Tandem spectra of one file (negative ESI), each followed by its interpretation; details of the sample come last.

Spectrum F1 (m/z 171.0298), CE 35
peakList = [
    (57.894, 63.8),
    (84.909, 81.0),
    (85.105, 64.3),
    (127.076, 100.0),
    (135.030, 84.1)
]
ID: Ion formula C7H7O5-; adduct and structure open. This scan alone may not settle the call. Much of the strong signal is not assigned to this ion. The spectrum may be mixed. Eluted at 3.0 min.

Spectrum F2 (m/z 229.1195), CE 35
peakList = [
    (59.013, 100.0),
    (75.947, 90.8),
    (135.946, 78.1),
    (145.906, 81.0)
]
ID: Ion formula C10H17N2O4-; adduct and structure open. This scan alone may not settle the call. Much of the strong signal is not assigned to this ion. The spectrum may be mixed. Eluted at 3.0 min.

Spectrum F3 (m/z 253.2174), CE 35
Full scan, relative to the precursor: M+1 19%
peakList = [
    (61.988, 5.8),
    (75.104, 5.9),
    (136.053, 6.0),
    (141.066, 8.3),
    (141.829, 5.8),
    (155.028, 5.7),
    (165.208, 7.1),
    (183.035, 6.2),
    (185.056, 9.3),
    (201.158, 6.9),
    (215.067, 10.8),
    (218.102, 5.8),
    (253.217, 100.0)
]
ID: Best ion formula, uncertain: C16H29O2-. This scan alone may not settle the call. Eluted at 3.0 min.

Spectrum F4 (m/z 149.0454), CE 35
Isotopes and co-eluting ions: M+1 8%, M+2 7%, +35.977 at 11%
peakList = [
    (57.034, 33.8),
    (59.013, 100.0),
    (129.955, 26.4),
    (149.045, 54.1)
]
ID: C5H9O5-; most likely C5H10O5 as [M-H]-. No structure assigned. Eluted at 3.0 min.
Peak formulas, by exact mass: 57.034: C3H5O- (C2H4O4 lost); 59.013: C2H3O2- (C3H6O3 lost); 149.045: C5H9O5- precursor

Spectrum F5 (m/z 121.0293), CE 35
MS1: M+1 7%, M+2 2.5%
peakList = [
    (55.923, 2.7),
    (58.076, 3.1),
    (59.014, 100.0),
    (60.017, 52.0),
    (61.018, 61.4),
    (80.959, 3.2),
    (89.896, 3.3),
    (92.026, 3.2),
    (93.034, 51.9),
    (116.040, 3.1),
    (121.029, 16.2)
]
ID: C7H5O2-; most likely C7H6O2 as [M-H]-. No structure assigned. Eluted at 3.0 min.

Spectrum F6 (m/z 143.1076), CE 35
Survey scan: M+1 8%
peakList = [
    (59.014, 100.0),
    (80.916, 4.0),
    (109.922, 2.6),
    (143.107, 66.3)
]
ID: C8H15O2-; most likely C8H16O2 as [M-H]-. No structure assigned. Eluted at 3.0 min.
Peak formulas, by exact mass: 59.014: C2H3O2- (C6H12 lost); 143.107: C8H15O2- precursor
Possible structures for C8H16O2 [M-H]- (probability): Hexyl acetate, CCCCCCOC(C)=O: 0.25; none of these: 0.75

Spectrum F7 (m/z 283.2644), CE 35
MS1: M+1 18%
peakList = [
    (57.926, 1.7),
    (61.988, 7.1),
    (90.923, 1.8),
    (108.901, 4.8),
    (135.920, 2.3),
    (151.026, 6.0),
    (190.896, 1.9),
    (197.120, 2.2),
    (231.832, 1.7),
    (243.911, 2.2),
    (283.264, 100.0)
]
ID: Best ion formula, uncertain: C18H35O2-. Eluted at 3.0 min.

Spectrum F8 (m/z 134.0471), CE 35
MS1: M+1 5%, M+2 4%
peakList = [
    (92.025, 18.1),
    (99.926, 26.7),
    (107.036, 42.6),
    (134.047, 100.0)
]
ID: Likely Adenine, Nc1nc[nH]c2ncnc1-2 (C5H5N5, [M-H]-). Eluted at 3.0 min.
Peak formulas, by exact mass: 92.025: C4H2N3- (CH2N2 lost); 107.036: C4H3N4- (HCN lost); 134.047: C5H4N5- precursor
Possible structures for C5H5N5 [M-H]- (probability): Adenine, Nc1nc[nH]c2ncnc1-2: 0.74; none of these: 0.26

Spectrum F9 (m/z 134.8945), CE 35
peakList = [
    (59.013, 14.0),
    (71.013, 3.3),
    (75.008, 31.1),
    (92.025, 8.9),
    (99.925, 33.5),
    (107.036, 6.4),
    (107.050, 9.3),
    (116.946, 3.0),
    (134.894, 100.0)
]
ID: No formula scored well. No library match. Eluted at 3.0 min.

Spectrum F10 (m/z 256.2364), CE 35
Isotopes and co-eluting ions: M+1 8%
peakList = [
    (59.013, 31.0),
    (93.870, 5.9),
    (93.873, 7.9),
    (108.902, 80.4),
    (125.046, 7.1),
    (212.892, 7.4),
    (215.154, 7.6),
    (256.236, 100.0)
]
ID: Ion formula C16H31O2-; adduct and structure open. The selected precursor is its M+1 isotope peak. Eluted at 3.0 min.

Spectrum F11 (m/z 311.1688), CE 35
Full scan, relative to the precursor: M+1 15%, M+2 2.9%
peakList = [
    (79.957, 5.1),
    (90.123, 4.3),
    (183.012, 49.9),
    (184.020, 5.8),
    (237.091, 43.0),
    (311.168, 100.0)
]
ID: C17H27O3S-; most likely C17H28O3S as [M-H]-. No structure assigned. Class: Benzene and substituted derivatives. This scan alone may not settle the call. Eluted at 3.0 min.
Peak formulas, by exact mass: 183.012: C8H7O3S- (C9H20 lost); 184.020: C8H8O3S-•; 311.168: C17H27O3S- precursor
Possible structures for C17H28O3S [M-H]- (probability): 4-undecan-3-ylbenzenesulfonic acid, CCCCCCCCC(CC)c1ccc(S(=O)(=O)O)cc1: 0.12; 4-undecan-6-ylbenzenesulfonic acid, CCCCCC(CCCCC)c1ccc(S(=O)(=O)O)cc1: 0.10; C11-LAS, CCCCCCC(CCCC)c1ccc(S(=O)(=O)O)cc1: 0.06; 4-undecan-2-ylbenzenesulfonic acid, CCCCCCCCCC(C)c1ccc(S(=O)(=O)O)cc1: 0.06; none of these: 0.66

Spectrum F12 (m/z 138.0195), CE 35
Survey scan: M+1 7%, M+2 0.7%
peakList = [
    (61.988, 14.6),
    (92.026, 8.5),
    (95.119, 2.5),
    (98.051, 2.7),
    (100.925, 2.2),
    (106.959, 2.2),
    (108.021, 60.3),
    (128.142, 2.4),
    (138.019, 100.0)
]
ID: Ion formula C6H4NO3-; adduct and structure open. Eluted at 3.0 min.

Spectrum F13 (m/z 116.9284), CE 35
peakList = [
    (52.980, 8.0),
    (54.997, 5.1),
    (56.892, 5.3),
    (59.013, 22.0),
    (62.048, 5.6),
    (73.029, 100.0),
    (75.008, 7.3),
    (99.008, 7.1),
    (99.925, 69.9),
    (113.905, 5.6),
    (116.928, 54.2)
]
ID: No formula scored well. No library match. Eluted at 3.0 min.

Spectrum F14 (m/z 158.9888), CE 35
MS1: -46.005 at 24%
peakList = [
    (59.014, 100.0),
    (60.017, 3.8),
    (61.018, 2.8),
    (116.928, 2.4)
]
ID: Formula candidates: C3H8ClO3S- (56% of fragment height). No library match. Eluted at 3.1 min.

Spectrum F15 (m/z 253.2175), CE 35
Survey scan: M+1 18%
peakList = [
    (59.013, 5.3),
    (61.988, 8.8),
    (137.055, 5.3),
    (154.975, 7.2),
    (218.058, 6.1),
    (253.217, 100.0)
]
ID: Ion formula C16H29O2-; adduct and structure open. This scan alone may not settle the call. Eluted at 3.1 min.

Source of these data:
Sample origin: Vibrio cholerae
Mass spectrometer: Thermo Fusion Orbitrap
Study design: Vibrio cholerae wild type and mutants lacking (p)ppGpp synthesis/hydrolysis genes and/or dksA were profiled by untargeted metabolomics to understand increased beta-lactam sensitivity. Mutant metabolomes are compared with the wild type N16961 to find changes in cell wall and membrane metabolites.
Method: hilic neg
Strain: N16961 background
Material: bacterial cells
Run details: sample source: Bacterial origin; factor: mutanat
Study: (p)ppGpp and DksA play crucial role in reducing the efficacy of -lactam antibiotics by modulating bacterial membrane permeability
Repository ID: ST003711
